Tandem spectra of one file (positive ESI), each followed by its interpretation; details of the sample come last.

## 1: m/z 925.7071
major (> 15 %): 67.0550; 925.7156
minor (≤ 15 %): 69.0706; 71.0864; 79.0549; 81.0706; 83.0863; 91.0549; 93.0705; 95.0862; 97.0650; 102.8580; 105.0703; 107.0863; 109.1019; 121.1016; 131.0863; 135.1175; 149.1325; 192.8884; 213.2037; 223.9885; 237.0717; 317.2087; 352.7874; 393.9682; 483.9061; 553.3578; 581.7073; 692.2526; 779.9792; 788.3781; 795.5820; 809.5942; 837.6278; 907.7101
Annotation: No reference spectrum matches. No confident formula. Fragments with one fitting formula: 149.1325 C11H17+, 135.1175 C10H15+, 131.0863 C10H11+, 121.1016 C9H13+, 109.1019 C8H13+, 107.0863 C8H11+, 105.0703 C8H9+, 95.0862 C7H11+, 93.0705 C7H9+, 91.0549 C7H7+, 83.0863 C6H11+, 81.0706 C6H9+, 79.0549 C6H7+, 71.0864 C5H11+, 69.0706 C5H9+, 67.0550 C5H7+. Eluted at 313 s.

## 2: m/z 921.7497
major (> 15 %): 81.0706 [C6H9+]; 921.7565 [precursor]
minor (≤ 15 %): 67.0551 [C5H7+]; 67.0971; 69.0707 [C5H9+]; 71.0863 [C5H11+]; 79.0550 [C6H7+]; 83.0864 [C6H11+]; 91.0550 [C7H7+]; 93.0705 [C7H9+]; 95.0861 [C7H11+]; 107.0860 [C8H11+]; 109.1017 [C8H13+]; 121.1012 [C9H13+]; 135.1169 [C10H15+]; 199.9507; 309.8537; 525.3127; 571.2917; 639.4940; 772.2497
Annotation: Ion formula probably C57H102NaO7+. Eluted at 301 s.

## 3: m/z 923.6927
major (> 15 %): 67.0550 [C5H7+]; 81.0707 [C6H9+]; 317.2086 [C18H30NaO3+]; 835.6055; 905.6806; 923.6951 [precursor]
minor (≤ 15 %): 69.0707 [C5H9+]; 71.0863 [C5H11+]; 79.0548 [C6H7+]; 81.0342 [C5H5O+]; 83.0860 [C6H11+]; 85.1020 [C6H13+]; 91.0549 [C7H7+]; 93.0706 [C7H9+]; 95.0861 [C7H11+]; 97.1017 [C7H13+]; 105.0707 [C8H9+]; 107.0857 [C8H11+]; 109.1015 [C8H13+]; 119.0861 [C9H11+]; 121.1015 [C9H13+]; 300.9199; 330.8870; 461.3611 [C27H50NaO4+]; 535.6171; 579.3640; 611.4635; 670.4744; 707.5904; 753.5543; 754.5684; 771.5789; 783.5750 [C46H80NaO8+]; 793.5543; 807.6165 [C49H84NaO7+]; 823.5968
Annotation: C55H96NaO9+; most likely C55H96O9 as [M+Na]+. No structure assigned. Eluted at 296 s.

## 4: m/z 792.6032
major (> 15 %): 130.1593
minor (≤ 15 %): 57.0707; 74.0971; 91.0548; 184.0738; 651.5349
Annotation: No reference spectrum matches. No confident formula. Fragments with one fitting formula: 130.1593 C8H20N+, 74.0971 C4H12N+, 57.0707 C4H9+. Eluted at 306 s.

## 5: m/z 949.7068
major (> 15 %): 861.6200; 931.7020 [C57H96NaO8+ (H2O lost)]; 949.7136 [precursor]
minor (≤ 15 %): 67.0549 [C5H7+]; 69.0705 [C5H9+]; 79.0550 [C6H7+]; 81.0707 [C6H9+]; 83.0863 [C6H11+]; 91.0549 [C7H7+]; 93.0704 [C7H9+]; 95.0499 [C6H7O+]; 95.0861 [C7H11+]; 105.0705 [C8H9+]; 107.0859 [C8H11+]; 109.1017 [C8H13+]; 133.1012 [C10H13+]; 134.1160; 135.1169 [C10H15+]; 140.8596; 151.1125 [C10H15O+]; 193.1336; 244.1322; 257.8905; 301.8222; 317.2086 [C18H30NaO3+]; 579.3687 [C34H52NaO6+]; 637.4813 [C39H66NaO5+]; 655.5021; 667.4838 [C38H67O9+]; 681.4965; 696.4896; 709.5017 [C42H70NaO7+]; 779.5773; 780.5917; 797.5903 [C47H82NaO8+]; 809.5853
Annotation: Ion formula probably C57H98NaO9+. Class: Glycerolipids. Eluted at 299 s.

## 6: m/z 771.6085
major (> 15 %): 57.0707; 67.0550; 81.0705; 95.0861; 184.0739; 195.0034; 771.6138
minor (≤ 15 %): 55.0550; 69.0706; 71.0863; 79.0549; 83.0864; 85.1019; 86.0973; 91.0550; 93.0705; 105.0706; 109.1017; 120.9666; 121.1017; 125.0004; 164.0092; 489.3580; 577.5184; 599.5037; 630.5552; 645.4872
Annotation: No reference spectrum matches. No confident formula. Fragments with one fitting formula: 109.1017 C8H13+, 105.0706 C8H9+, 95.0861 C7H11+, 93.0705 C7H9+, 91.0550 C7H7+, 86.0973 C5H12N+, 85.1019 C6H13+, 83.0864 C6H11+, 81.0705 C6H9+, 79.0549 C6H7+, 71.0863 C5H11+, 69.0706 C5H9+, 67.0550 C5H7+, 57.0707 C4H9+, 55.0550 C4H7+. Eluted at 326 s.

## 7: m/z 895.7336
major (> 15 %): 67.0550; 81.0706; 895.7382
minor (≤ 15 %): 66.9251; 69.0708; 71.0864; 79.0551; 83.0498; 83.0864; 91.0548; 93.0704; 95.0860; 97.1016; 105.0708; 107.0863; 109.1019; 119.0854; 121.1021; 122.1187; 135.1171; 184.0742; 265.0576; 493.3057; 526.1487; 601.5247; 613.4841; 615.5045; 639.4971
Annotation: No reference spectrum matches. No confident formula. Fragments with one fitting formula: 135.1171 C10H15+, 121.1021 C9H13+, 119.0854 C9H11+, 109.1019 C8H13+, 107.0863 C8H11+, 105.0708 C8H9+, 97.1016 C7H13+, 95.0860 C7H11+, 93.0704 C7H9+, 91.0548 C7H7+, 83.0864 C6H11+, 83.0498 C5H7O+, 81.0706 C6H9+, 79.0551 C6H7+, 71.0864 C5H11+, 69.0708 C5H9+, 67.0550 C5H7+. Eluted at 289 s.

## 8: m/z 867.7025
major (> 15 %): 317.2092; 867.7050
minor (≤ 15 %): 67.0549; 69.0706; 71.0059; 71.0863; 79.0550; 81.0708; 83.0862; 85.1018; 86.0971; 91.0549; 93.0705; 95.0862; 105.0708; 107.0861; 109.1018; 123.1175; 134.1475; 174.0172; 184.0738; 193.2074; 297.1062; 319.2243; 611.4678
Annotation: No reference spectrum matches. No confident formula. Fragments with one fitting formula: 123.1175 C9H15+, 109.1018 C8H13+, 107.0861 C8H11+, 105.0708 C8H9+, 95.0862 C7H11+, 93.0705 C7H9+, 91.0549 C7H7+, 86.0971 C5H12N+, 85.1018 C6H13+, 83.0862 C6H11+, 81.0708 C6H9+, 79.0550 C6H7+, 71.0863 C5H11+, 69.0706 C5H9+, 67.0549 C5H7+. Eluted at 307 s.

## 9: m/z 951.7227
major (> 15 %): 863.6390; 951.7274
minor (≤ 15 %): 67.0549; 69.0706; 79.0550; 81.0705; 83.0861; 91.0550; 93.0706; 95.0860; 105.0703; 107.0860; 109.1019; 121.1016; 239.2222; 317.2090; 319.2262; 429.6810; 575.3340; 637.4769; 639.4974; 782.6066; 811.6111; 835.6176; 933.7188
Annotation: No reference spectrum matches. No confident formula. Mass differences fit H2O to 933.7188. Fragments with one fitting formula: 121.1016 C9H13+, 109.1019 C8H13+, 107.0860 C8H11+, 105.0703 C8H9+, 95.0860 C7H11+, 93.0706 C7H9+, 91.0550 C7H7+, 83.0861 C6H11+, 81.0705 C6H9+, 79.0550 C6H7+, 69.0706 C5H9+, 67.0549 C5H7+. Eluted at 312 s.

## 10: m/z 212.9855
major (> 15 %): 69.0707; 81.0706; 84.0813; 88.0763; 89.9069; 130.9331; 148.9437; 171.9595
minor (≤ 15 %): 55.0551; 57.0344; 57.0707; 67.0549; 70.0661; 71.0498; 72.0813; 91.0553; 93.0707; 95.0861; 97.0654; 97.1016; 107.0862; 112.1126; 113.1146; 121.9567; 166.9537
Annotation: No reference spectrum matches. No confident formula. Eluted at 347 s.

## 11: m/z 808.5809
major (> 15 %): 67.0550 [C5H7+]; 71.0737; 81.0706 [C6H9+]; 86.0971 [C5H12N+]; 95.0861 [C7H11+]; 146.9821 [C2H5NaO4P+]; 184.0738; 625.5161; 749.5072; 808.5828 [precursor]
minor (≤ 15 %): 57.0707 [C4H9+]; 69.0707 [C5H9+]; 71.0863 [C5H11+]; 79.0549 [C6H7+]; 83.0862 [C6H11+]; 85.1017 [C6H13+]; 91.0550 [C7H7+]; 93.0705 [C7H9+]; 97.1017 [C7H13+]; 107.0860 [C8H11+]; 109.1017 [C8H13+]; 125.0002; 603.5323 [C37H72NaO4+]
Annotation: C44H84NNaO8P+; most likely C44H84NO8P as [M+Na]+. No structure assigned. Class: Glycerophospholipids. Eluted at 330 s.

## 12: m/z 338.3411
major (> 15 %): 55.0552 [C4H7+]; 57.0708 [C4H9+]; 69.0707 [C5H9+]; 81.0707 [C6H9+]; 83.0863 [C6H11+]; 95.0861 [C7H11+]; 97.1017 [C7H13+]; 321.3158 [C22H41O+ (NH3 lost)]; 338.3417 [precursor]
minor (≤ 15 %): 67.0548 [C5H7+]; 71.0863 [C5H11+]; 79.0549 [C6H7+]; 83.0499 [C5H7O+]; 86.0608 [C4H8NO+]; 93.0704 [C7H9+]; 97.0652 [C6H9O+]; 100.0763 [C5H10NO+]; 107.0862 [C8H11+]; 109.1016 [C8H13+]; 111.0811 [C7H11O+]; 111.1171 [C8H15+]; 114.0926 [C6H12NO+]; 121.1016 [C9H13+]; 123.1174 [C9H15+]; 125.0963 [C8H13O+]; 125.1329 [C9H17+]; 128.1071 [C7H14NO+]; 135.1167 [C10H15+]; 149.1328 [C11H17+]; 198.1858 [C12H24NO+]; 302.0702; 303.3038
Annotation: C22H44NO+; most likely C22H43NO as [M+H]+. No structure assigned. Eluted at 311 s.

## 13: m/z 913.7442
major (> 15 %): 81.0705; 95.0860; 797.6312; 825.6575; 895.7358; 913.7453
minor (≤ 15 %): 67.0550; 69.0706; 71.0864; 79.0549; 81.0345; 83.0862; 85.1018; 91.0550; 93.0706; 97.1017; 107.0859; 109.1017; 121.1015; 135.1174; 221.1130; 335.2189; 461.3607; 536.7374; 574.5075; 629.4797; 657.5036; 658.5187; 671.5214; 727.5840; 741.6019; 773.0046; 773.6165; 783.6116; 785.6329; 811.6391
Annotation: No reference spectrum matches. No confident formula. Fragments with one fitting formula: 135.1174 C10H15+, 121.1015 C9H13+, 109.1017 C8H13+, 107.0859 C8H11+, 97.1017 C7H13+, 95.0860 C7H11+, 93.0706 C7H9+, 91.0550 C7H7+, 85.1018 C6H13+, 83.0862 C6H11+, 81.0705 C6H9+, 81.0345 C5H5O+, 79.0549 C6H7+, 71.0864 C5H11+, 69.0706 C5H9+, 67.0550 C5H7+. Eluted at 326 s.

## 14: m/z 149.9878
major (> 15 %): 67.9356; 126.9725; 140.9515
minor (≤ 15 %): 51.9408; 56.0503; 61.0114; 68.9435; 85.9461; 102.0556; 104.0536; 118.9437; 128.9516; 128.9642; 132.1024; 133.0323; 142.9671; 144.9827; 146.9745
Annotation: Likely inorganic or metal-containing ion. Eluted at 344 s.

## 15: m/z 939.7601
major (> 15 %): 921.7519 [C54H101N2O9+ (H2O lost)]; 939.7611 [precursor]
minor (≤ 15 %): 67.0550 [C5H7+]; 69.0707 [C5H9+]; 71.0862 [C5H11+]; 79.0551 [C6H7+]; 81.0707 [C6H9+]; 83.0864 [C6H11+]; 93.0706 [C7H9+]; 95.0862 [C7H11+]; 97.1016 [C7H13+]; 107.0863 [C8H11+]; 109.1019 [C8H13+]; 121.1018 [C9H13+]; 181.0478; 335.2214; 403.2823 [C20H39N2O6+]; 473.3664 [C30H49O4+]; 487.3788 [C31H51O4+]; 489.3968 [C31H53O4+]; 627.5379; 639.4962 [C36H67N2O7+]; 657.5091 [C36H69N2O8+]; 684.5297 [C38H72N2O8+•]; 686.5469; 697.5349; 753.6025 [C43H81N2O8+]; 767.6021; 769.6215 [C45H85O9+]; 779.5815; 785.6208 [C45H85O10+]; 799.6390; 809.6344; 821.6393 [C48H87NO9+•]; 823.6463 [C47H87N2O9+]; 851.6711
Annotation: Ion formula probably C54H103N2O10+. Eluted at 328 s.

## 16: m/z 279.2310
major (> 15 %): 57.0707 [C4H9+]; 67.0549 [C5H7+]; 81.0705 [C6H9+]; 93.0704 [C7H9+]; 95.0861 [C7H11+]; 107.0861 [C8H11+]; 109.1017 [C8H13+]; 149.0235; 219.0572; 279.2320 [precursor]
minor (≤ 15 %): 55.0551 [C4H7+]; 58.9593; 69.0707 [C5H9+]; 71.0864 [C5H11+]; 79.0550 [C6H7+]; 80.9486; 83.0861 [C6H11+]; 91.0547 [C7H7+]; 97.1019 [C7H13+]; 99.0809 [C6H11O+]; 105.0703 [C8H9+]; 119.0855 [C9H11+]; 121.1015 [C9H13+]; 123.1170 [C9H15+]; 132.0445; 137.1332 [C10H17+]; 145.1013 [C11H13+]; 162.1283; 167.0340; 173.1328; 200.0836; 201.0855; 209.1536 [C13H21O2+ (C5H10 lost)]; 243.2134; 257.1886; 261.2212
Annotation: The ion is C18H31O2+. Class: Fatty Acyls. Eluted at 347 s.

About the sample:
Sample origin: Mus musculus
Acquired on: Q Exactive Plus
Study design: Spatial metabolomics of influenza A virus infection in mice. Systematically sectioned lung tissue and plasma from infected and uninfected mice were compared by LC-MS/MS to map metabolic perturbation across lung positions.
Sample metadata: treatment: influenza A virus infection; method: C8 reverse phase, positive polarity, ddMS2, Q Exactive Plus; health: influenza; material: lung tissue; latitude and longitude as deposited: 35.19 N, 97.44 W; extract: methanol-water then dichloromethane-methanol
Data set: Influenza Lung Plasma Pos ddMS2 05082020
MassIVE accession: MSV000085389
